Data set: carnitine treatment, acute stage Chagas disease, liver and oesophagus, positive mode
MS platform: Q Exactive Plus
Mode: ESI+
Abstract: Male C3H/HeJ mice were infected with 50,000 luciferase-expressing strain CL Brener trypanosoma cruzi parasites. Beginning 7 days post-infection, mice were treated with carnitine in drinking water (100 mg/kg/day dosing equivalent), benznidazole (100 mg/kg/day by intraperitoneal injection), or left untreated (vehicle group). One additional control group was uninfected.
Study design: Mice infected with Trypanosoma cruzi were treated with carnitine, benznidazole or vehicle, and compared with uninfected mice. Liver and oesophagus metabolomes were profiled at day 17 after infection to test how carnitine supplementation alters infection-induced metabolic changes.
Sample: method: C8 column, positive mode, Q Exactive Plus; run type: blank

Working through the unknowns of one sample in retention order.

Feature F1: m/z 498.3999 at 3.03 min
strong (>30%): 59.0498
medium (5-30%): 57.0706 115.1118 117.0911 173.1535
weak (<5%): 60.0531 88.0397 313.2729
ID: Likely formula C25H52O8 ([M+NH4]+, ion C25H56NO8+). Class: Organooxygen compounds. (p = 0.80).
Annotated peaks: m/z 57.0706 C4H9+; m/z 59.0498 C3H7O+; m/z 115.1118 C7H15O+; m/z 117.0911 C6H13O2+; m/z 173.1535 C10H21O2+
Structure candidates for C25H52O8 [M+NH4]+, most likely first: CCCCOCC(C)OCC(C)OCC(C)OCC(C)OCC(C)OCC(C)OCC(C)O (38%); CC(C)COC(C)COC(C)COC(C)COC(C)COC(C)COC(C)COC(C)CO (4%); CCCCOC(C)COC(C)COC(C)COC(C)COC(C)COC(C)COC(C)CO (4%); not listed (54%)

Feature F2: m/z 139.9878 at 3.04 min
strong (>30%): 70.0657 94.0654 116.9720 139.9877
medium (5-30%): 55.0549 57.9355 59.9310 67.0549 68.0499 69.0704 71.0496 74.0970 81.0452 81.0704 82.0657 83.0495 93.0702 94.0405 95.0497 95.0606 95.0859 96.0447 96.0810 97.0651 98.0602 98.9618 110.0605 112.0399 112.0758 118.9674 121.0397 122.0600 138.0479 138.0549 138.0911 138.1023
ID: Likely inorganic or metal-containing ion. A better scan would help confirm this. (p = 0.78)

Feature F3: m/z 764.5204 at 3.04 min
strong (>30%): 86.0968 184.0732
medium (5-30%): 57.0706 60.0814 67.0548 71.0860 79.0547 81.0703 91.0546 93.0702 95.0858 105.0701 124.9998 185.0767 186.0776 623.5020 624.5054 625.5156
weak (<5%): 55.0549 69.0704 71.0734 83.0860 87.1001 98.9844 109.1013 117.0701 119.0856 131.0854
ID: Best ion formula, uncertain: C43H75NO8P+. Class: Glycerophospholipids. (p = 0.76).
Annotated peaks: m/z 55.0549 C4H7+; m/z 57.0706 C4H9+; m/z 60.0814 C3H10N+; m/z 67.0548 C5H7+; m/z 69.0704 C5H9+; m/z 71.0860 C5H11+; m/z 79.0547 C6H7+; m/z 81.0703 C6H9+; m/z 86.0968 C5H12N+; m/z 91.0546 C7H7+; m/z 93.0702 C7H9+; m/z 95.0858 C7H11+; m/z 98.9844 H4O4P+; m/z 105.0701 C8H9+; m/z 124.9998 C2H6O4P+; m/z 184.0732 C5H15NO4P+
